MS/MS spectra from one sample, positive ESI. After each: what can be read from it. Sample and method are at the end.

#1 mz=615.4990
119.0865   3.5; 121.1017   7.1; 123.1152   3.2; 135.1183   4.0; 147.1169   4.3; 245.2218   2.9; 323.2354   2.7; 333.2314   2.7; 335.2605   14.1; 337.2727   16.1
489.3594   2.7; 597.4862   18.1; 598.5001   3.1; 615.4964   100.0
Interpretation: Composition C39H67O5+; not identified further. Observed at 693 s.

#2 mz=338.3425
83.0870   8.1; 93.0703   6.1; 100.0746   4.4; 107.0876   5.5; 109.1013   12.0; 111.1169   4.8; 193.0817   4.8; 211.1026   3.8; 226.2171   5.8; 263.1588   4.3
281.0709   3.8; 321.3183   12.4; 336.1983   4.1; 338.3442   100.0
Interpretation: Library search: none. No confident formula. Fragments with one fitting formula: 111.1169 C8H15+, 109.1013 C8H13+, 93.0703 C7H9+. Observed at 710 s.

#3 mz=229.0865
131.0483   1.5; 155.0870   1.5; 158.0756   1.4; 159.0451   2.1 C10H7O2+ (C4H6O lost); 173.0974   1.2; 175.0386   12.8 C10H7O3+ (C4H6 lost); 176.0439   1.4; 185.0579   3.0; 187.0398   5.9 C11H7O3+ (C3H6 lost); 187.0764   1.9 C12H11O2+ (C2H2O lost)
211.0770   1.7; 213.0555   7.5 C13H9O3+ (CH4 lost); 214.0643   6.2; 229.0874   100.0 C14H13O3+ (precursor)
Interpretation: Ion formula probably C14H13O3+. The call may need more than this one scan. Observed at 724 s.
Structure candidates for C14H12O3 [M+H]+, most likely first: Seselin, CC1(C)C=Cc2c(ccc3ccc(=O)oc23)O1 (0.09); Xanthyletin, CC1(C)C=Cc2cc3ccc(=O)oc3cc2O1 (0.05); none of these (0.86)

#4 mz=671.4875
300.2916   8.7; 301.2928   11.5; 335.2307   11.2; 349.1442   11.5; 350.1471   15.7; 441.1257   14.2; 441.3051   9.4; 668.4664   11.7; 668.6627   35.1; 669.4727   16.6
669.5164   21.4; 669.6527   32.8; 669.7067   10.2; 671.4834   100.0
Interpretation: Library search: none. No confident formula. Observed at 705 s.

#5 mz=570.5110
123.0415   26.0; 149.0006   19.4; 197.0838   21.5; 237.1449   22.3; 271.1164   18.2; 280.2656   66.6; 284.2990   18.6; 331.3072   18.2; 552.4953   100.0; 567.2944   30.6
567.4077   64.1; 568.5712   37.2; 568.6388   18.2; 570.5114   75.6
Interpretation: Composition C34H68NO5+; not identified further. This scan alone may not settle the call. Observed at 723 s.

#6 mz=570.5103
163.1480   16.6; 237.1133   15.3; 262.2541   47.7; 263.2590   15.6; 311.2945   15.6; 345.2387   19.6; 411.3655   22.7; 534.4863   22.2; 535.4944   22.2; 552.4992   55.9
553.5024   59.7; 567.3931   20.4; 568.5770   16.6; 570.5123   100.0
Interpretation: Ion formula probably C34H68NO5+. Observed at 722 s.

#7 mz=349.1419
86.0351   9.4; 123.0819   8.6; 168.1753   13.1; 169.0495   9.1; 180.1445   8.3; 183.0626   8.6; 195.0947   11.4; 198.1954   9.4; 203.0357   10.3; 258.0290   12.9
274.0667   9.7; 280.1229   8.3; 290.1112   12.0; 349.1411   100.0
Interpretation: Composition C20H22NaO4+; not identified further. Another ion of the same compound would help confirm this. Observed at 699 s.

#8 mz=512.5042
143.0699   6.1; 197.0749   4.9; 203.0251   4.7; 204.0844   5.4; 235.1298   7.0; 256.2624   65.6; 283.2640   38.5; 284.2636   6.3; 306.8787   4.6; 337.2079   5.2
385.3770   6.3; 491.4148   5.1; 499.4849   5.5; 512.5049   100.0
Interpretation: Composition C32H66NO3+; not identified further. Observed at 707 s.

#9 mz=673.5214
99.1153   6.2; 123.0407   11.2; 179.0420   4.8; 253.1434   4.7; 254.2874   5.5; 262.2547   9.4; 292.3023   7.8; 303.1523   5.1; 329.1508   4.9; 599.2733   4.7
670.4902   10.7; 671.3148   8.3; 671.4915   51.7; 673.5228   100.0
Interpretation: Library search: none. No confident formula. Observed at 709 s.

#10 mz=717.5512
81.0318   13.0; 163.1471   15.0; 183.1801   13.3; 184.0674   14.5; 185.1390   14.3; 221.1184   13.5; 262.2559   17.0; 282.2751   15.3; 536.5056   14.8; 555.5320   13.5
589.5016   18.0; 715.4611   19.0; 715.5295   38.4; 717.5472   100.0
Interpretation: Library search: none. No confident formula. Observed at 703 s.

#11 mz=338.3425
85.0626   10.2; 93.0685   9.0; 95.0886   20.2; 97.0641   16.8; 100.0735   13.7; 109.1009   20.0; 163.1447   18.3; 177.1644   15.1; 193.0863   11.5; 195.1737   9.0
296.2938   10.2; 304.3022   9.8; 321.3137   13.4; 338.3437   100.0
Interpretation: Composition C22H44NO+; not identified further. This scan alone may not settle the call. Observed at 708 s.

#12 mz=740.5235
148.9979   8.7; 149.1350   4.9; 306.2797   100.0 C20H36NO+; 307.2856   20.6; 337.2707   24.7; 338.2812   13.5 C17H41NO3P+; 429.3799   5.7; 613.4864   7.2; 614.5117   4.9; 720.4567   5.0
737.4642   9.8; 737.5501   7.8; 738.4637   4.9; 738.5374   9.8
Interpretation: Likely LNAPE 18:2/N-18:2, CCCCCC=CCC=CCCCCCCCC(=O)NCCOP(=O)(O)OCC(O)COC(=O)CCCCCCCC=CCC=CCCCCC or a close isomer (C41H74NO8P, [M+H]+). Class: Glycerophospholipids. Observed at 710 s.
Structure candidates for C41H74NO8P [M+H]+, most likely first: LNAPE 18:2/N-18:2, CCCCCC=CCC=CCCCCCCCC(=O)NCCOP(=O)(O)OCC(O)COC(=O)CCCCCCCC=CCC=CCCCCC (0.31); CCCCCC=CCC=CCCCCCCCC(=O)NCCOP(=O)(O)OCC(O)COC(=O)CCCCCCCC=CC=CCCCCCC (0.26); none of these (0.43)

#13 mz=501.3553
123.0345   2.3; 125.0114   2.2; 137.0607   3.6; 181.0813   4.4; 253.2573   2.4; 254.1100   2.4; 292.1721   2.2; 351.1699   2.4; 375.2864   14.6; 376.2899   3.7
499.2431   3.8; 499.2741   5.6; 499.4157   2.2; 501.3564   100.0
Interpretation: Ion formula probably C29H50NaO5+. Another ion of the same compound would help confirm this. Observed at 699 s.

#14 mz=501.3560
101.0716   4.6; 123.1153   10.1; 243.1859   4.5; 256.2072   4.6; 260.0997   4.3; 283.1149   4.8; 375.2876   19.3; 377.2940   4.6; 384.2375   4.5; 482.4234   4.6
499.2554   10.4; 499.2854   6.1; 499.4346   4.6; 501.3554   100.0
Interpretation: Ion formula probably C29H50NaO5+. Another ion of the same compound would help confirm this. Observed at 700 s.

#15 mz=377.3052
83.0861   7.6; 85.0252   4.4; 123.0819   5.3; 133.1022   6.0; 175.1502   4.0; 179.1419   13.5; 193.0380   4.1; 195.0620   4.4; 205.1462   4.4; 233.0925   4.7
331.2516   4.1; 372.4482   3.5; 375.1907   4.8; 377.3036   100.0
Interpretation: Ion formula probably C24H41O3+. Observed at 713 s.

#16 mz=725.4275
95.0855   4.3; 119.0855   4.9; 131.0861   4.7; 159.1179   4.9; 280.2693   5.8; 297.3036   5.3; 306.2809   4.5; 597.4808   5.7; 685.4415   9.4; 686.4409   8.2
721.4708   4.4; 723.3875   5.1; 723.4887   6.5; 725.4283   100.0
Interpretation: Ion formula probably C42H61O10+. This scan alone may not settle the call. Observed at 720 s.

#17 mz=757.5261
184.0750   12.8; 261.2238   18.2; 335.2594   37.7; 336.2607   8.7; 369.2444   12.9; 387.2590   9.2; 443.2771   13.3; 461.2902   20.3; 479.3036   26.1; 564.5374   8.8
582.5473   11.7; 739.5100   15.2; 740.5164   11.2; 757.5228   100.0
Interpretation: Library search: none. No confident formula. Observed at 716 s.

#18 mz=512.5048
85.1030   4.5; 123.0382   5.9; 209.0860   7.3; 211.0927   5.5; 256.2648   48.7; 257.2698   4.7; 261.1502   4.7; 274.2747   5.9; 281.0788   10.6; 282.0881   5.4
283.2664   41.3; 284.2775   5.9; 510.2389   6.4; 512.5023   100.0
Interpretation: Ion formula probably C32H66NO3+. Observed at 708 s.

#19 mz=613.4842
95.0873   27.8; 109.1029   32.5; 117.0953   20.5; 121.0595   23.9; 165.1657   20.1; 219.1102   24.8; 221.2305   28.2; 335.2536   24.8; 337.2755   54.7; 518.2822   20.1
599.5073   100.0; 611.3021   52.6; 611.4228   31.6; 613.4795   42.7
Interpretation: Composition C39H65O5+; not identified further. This scan alone may not settle the call. Much of the strong signal is not assigned to this ion. Observed at 720 s.

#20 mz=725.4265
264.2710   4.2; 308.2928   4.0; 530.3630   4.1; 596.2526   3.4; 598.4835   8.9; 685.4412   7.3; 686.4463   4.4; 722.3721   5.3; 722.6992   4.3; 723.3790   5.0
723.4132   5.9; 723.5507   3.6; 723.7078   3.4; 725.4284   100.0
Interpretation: Ion formula probably C42H61O10+. This scan alone may not settle the call. Observed at 719 s.

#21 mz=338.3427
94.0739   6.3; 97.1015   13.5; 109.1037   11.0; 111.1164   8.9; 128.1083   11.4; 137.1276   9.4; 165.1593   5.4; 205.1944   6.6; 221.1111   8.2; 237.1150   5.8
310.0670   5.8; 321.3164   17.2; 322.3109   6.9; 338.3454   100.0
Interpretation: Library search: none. No confident formula. Neutral losses: NH3 to 321.3164. Fragments with one fitting formula: 111.1164 C8H15+, 97.1015 C7H13+. Observed at 709 s.

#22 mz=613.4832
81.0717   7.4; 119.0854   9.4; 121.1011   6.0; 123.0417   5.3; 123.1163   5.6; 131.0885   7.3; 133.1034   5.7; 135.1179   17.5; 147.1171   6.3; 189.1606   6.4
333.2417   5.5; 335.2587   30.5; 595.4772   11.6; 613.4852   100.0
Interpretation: Ion formula probably C39H65O5+. Observed at 714 s.

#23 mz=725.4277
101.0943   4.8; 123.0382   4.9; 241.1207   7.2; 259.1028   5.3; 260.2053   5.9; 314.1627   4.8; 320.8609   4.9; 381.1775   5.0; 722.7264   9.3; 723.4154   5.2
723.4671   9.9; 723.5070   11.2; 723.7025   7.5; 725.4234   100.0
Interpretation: Ion formula probably C42H61O10+. This scan alone may not settle the call. Observed at 721 s.

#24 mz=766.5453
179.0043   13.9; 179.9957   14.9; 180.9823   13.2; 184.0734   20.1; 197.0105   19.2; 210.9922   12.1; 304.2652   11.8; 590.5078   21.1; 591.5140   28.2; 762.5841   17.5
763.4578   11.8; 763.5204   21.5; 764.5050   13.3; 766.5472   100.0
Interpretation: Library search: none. No confident formula. Observed at 702 s.

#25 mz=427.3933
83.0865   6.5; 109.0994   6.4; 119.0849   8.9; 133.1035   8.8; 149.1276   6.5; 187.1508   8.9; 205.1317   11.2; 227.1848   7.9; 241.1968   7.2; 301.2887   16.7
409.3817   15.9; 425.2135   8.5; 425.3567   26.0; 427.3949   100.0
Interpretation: Ion formula probably C30H51O+. Observed at 697 s.

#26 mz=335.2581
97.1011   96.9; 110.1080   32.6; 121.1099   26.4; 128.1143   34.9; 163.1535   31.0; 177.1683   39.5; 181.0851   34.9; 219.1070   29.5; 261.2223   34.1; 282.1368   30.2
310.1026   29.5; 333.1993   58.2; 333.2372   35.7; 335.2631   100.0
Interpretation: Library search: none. No confident formula. Fragments with one fitting formula: 97.1011 C7H13+. Observed at 717 s.

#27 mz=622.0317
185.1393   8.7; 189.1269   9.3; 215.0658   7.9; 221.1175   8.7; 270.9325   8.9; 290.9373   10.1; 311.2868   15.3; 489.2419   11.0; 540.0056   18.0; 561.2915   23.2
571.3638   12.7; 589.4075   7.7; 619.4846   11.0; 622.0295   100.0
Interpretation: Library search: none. No confident formula. Observed at 709 s.

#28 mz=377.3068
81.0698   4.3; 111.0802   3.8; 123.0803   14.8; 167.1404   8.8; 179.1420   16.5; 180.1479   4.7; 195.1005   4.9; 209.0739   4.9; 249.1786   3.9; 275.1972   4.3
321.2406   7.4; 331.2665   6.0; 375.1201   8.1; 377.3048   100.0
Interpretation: Composition C24H41O3+; not identified further. This scan alone may not settle the call. Observed at 714 s.

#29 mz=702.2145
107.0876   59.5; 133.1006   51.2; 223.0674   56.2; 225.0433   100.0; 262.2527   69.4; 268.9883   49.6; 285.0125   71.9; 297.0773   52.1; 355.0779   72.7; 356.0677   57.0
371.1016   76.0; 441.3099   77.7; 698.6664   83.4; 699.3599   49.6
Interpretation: Reads as siloxane background ion. This scan alone may not settle the call. Observed at 710 s.

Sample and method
Sample origin: Citrus sinensis
MS platform: maXis 4G
Study design: Leaf tissue of sweet orange trees from orchards was profiled by untargeted metabolomics. Trees include huanglongbing (greening) affected trees and survivor trees with modest decline.
Preparation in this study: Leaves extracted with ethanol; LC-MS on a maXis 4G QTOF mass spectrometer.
Sample metadata: method: maXis 4G LC-MS; material: leaf; extract: ethanol
Dataset: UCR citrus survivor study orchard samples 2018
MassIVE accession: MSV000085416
